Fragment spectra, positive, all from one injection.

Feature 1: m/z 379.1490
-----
254.101 [4] C12H16NO5+
259.107 [9] C14H15N2O3+
277.117 [4]
291.132 [40] C15H19N2O4+
292.136 [7]
301.116 [4] C16H17N2O4+
304.115 [3] C16H18NO5+
305.112 [5]
309.143 [5] C15H21N2O5+
319.127 [15] C16H19N2O5+
347.122 [6] C17H19N2O6+
351.153 [37] C17H23N2O6+
352.157 [8]
379.146 [100] precursor
-----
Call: Ion formula probably C18H23N2O7+. Confidence 0.82. Eluted at 310 s.

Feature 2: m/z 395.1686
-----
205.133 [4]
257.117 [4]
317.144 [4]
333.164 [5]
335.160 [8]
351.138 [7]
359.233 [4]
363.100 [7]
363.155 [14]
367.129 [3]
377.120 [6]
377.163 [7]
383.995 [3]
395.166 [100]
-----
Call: Ion formula C20H27O8+; adduct and structure open. This scan alone may not settle the call. Eluted at 310 s.

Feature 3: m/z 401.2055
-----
74.059 [3] C3H8NO+
135.080 [5] C9H11O+
161.095 [4] C11H13O+
173.095 [9] C12H13O+
208.132 [2]
234.111 [65] C13H16NO3+
383.188 [1]
401.205 [100] precursor
-----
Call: Likely formula C22H28N2O5 ([M+H]+, ion C22H29N2O5+). Confidence 0.87. Eluted at 315 s.
Candidates for C22H28N2O5 [M+H]+, with the chance of each: CC(Cc1ccc(OCC2CNC(=O)O2)cc1)NCC(O)COc1ccccc1 (in silico), p=0.20 | something else, p=0.80

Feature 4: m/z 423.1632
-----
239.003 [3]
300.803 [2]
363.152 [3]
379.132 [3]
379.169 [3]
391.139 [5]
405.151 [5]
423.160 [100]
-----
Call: Ion formula C21H27O9+; adduct and structure open. This scan alone may not settle the call. Eluted at 315 s.

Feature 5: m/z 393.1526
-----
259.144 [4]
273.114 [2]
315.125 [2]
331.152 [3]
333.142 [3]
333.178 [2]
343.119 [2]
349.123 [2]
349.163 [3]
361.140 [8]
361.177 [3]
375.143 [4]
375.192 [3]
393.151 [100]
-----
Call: Ion formula probably C20H25O8+. Eluted at 316 s.

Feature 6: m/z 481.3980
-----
58.065 [13] C3H8N+
84.080 [3]
123.116 [7] C9H15+
140.142 [77] C9H18N+
141.146 [14]
342.262 [16] C19H36NO4+
343.265 [8]
481.397 [100] precursor
-----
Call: Likely formula C28H52N2O4 ([M+H]+, ion C28H53N2O4+). Confidence 0.99. Eluted at 319 s.
Candidates for C28H52N2O4 [M+H]+, with the chance of each: Bis(2,2,6,6-tetramethyl-4-piperidyl)sebacate, CC1(C)CC(OC(=O)CCCCCCCCC(=O)OC2CC(C)(C)NC(C)(C)C2)CC(C)(C)N1, p=0.30 | CCCCCCCC(C(=O)OC1CC(C)(C)NC(C)(C)C1)C(=O)OC1CC(C)(C)NC(C)(C)C1, p=0.04 | something else, p=0.66

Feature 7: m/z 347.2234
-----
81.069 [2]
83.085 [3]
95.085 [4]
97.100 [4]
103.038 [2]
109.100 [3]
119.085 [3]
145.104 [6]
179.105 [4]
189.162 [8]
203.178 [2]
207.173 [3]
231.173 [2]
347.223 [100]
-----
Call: Tentative formulas, best first: C18H35O4S+ 0.81. Top candidate: [M+H]+ of C18H34O4S. Under C18H35O4S+: fragment formulas: 231.173 C16H23O+, 207.173 C14H23O+, 203.178 C15H23+, 189.162 C14H21+, 179.105 C11H15O2+, 145.104 C8H17S+, 119.085 C9H11+, 109.100 C8H13+, 103.038 C4H7O3+, 97.100 C7H13+, 95.085 C7H11+, 83.085 C6H11+, 81.069 C6H9+. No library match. Eluted at 325 s.

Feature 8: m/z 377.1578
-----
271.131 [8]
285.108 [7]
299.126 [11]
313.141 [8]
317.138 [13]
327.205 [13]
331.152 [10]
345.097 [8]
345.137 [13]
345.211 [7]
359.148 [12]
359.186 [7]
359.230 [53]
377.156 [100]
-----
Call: Ion formula C20H25O7+; adduct and structure open. This scan alone may not settle the call. Eluted at 327 s.

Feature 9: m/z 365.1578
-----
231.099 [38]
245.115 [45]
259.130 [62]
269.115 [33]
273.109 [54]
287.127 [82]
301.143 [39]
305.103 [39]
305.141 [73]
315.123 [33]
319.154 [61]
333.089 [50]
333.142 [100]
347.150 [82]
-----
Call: Formula: undetermined. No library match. Eluted at 327 s.

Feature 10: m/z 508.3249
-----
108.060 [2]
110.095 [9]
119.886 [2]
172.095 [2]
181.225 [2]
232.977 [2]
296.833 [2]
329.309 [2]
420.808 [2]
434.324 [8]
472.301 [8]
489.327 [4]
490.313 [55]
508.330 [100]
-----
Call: Neutral losses: H2O to 490.313, 2 H2O to 472.301, C2H2O3 to 434.324. Tentative formulas, best first: C28H46NO7+ 0.93. Top candidate: [M+H]+ of C28H45NO7. Under C28H46NO7+: fragment formulas: 490.313 C28H44NO6+, 472.301 C28H42NO5+, 434.324 C26H44NO4+, 110.095 C7H12N+. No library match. Eluted at 329 s.

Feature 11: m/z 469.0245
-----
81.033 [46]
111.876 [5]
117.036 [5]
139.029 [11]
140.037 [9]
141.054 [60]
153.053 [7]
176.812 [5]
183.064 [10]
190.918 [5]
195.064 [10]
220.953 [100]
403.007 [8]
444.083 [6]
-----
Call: Low-mass fragments fit 141.054 C7H9O3+, 81.033 C5H5O+. Formula: undetermined. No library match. Eluted at 331 s.

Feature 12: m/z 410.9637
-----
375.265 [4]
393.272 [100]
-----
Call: Likely inorganic or metal-containing ion. This scan alone may not settle the call. Confidence 0.78. Eluted at 340 s.

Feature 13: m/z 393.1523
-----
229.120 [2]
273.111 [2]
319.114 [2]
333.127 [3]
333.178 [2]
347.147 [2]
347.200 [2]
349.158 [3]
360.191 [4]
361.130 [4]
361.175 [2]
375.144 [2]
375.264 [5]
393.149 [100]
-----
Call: Ion formula probably C20H25O8+. Eluted at 341 s.

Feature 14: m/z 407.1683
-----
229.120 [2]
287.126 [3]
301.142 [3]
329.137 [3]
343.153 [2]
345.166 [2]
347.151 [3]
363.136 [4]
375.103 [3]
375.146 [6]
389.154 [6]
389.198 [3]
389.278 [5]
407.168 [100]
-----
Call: Ion formula C21H27O8+; adduct and structure open. Eluted at 341 s.

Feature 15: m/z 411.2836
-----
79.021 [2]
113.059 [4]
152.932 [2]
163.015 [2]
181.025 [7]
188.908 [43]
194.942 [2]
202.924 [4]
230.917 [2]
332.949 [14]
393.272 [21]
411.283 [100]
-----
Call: Ion formula C22H39N2O5+; adduct and structure open. This scan alone may not settle the call. Eluted at 345 s.

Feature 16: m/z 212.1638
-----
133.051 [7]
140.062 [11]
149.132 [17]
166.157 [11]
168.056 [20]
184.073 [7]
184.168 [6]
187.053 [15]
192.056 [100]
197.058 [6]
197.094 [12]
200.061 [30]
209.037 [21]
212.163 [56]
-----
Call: Ion formula probably C12H22NO2+. Eluted at 346 s.

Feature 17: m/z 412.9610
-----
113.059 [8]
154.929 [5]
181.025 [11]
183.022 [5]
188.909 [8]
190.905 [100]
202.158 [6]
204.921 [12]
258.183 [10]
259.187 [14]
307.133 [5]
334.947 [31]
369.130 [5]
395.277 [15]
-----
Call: Likely inorganic or metal-containing ion. This scan alone may not settle the call. Confidence 0.78. Eluted at 346 s.

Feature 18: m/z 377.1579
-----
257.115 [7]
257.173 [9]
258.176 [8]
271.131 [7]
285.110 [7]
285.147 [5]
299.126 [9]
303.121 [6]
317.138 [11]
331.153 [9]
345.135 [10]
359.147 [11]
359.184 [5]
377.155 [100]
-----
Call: Likely formula C20H24O7 ([M+H]+, ion C20H25O7+). Eluted at 348 s.

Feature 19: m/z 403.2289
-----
297.147 [1]
325.141 [1]
331.207 [30] C15H32NaO6+
332.212 [2]
343.122 [1]
345.185 [1] C15H30NaO7+
359.145 [1]
371.109 [1]
371.156 [1]
385.164 [1]
385.202 [1]
403.228 [100] precursor
-----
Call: Ion formula C18H36NaO8+; adduct and structure open. This scan alone may not settle the call. Confidence 0.93. Eluted at 353 s.

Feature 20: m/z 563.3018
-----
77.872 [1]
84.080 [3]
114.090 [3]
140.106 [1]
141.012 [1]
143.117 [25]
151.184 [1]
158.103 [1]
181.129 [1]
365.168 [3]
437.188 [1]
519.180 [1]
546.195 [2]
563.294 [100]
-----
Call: Low-mass fragments fit 143.117 C7H15N2O+, 140.106 C8H14NO+, 114.090 C6H12NO+, 84.080 C5H10N+. Formula: undetermined. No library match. Eluted at 356 s.

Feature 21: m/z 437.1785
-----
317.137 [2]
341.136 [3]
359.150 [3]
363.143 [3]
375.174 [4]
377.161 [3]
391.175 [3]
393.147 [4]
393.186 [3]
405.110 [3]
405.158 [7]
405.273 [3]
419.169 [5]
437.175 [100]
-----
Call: Ion formula probably C22H29O9+. Eluted at 360 s.

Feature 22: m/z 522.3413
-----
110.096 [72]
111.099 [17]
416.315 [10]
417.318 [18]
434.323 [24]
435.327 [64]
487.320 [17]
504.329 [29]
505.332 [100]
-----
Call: Neutral losses: H2O to 504.329. Low-mass fragments fit 110.096 C7H12N+. Formula: undetermined. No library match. Eluted at 361 s.

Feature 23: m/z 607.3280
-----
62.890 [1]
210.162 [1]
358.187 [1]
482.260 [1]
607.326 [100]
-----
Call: Ion formula C27H52NaO13+; adduct and structure open. Another ion of the same compound would help confirm this. Eluted at 361 s.

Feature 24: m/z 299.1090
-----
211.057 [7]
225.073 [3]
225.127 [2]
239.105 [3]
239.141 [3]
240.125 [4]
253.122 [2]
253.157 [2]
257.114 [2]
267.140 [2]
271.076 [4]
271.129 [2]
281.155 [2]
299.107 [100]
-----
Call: Reads as calcium adduct ion (CaC12H23N2O2S+). Confidence 0.55. Eluted at 363 s.

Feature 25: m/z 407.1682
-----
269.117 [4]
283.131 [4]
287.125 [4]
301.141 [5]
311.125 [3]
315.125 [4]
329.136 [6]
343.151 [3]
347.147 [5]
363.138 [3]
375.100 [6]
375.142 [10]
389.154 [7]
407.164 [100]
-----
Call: Neutral losses: C2H4O2 to 347.147, CH2O2 + H2O to 343.151. Formula: undetermined. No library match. Eluted at 363 s.

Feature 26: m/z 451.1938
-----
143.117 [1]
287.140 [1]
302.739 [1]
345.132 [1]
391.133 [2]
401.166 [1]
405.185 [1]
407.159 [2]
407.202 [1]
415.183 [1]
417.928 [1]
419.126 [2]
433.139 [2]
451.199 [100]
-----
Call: Neutral losses: CO2 to 407.202. Low-mass fragments fit 143.117 C7H15N2O+. Formula: undetermined. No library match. Eluted at 365 s.

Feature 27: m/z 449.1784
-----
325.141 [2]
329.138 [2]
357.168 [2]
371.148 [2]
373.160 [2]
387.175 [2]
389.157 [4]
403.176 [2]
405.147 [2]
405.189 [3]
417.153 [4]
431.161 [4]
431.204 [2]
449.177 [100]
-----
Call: Ion formula C23H29O9+; adduct and structure open. Eluted at 369 s.

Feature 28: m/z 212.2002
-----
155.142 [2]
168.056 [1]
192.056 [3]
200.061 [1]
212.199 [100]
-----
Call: Ion formula probably C13H26NO+. May be an in-source fragment. Eluted at 374 s.

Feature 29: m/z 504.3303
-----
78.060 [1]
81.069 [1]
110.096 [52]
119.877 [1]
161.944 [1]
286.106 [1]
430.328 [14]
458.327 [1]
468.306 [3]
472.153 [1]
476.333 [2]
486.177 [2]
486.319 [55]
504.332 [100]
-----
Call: Neutral losses: H2O to 486.319, C2H2O3 to 430.328. Tentative formulas, best first: C29H46NO6+ 0.95. Under C29H46NO6+: peaks explained: 486.319 C29H44NO5+, 476.333 C28H46NO5+, 468.306 C29H42NO4+, 430.328 C27H44NO3+, 110.096 C7H12N+. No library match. Eluted at 374 s.

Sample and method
Source given for the study: environmental samples
MS platform: LTQ Orbitrap Elite
Material: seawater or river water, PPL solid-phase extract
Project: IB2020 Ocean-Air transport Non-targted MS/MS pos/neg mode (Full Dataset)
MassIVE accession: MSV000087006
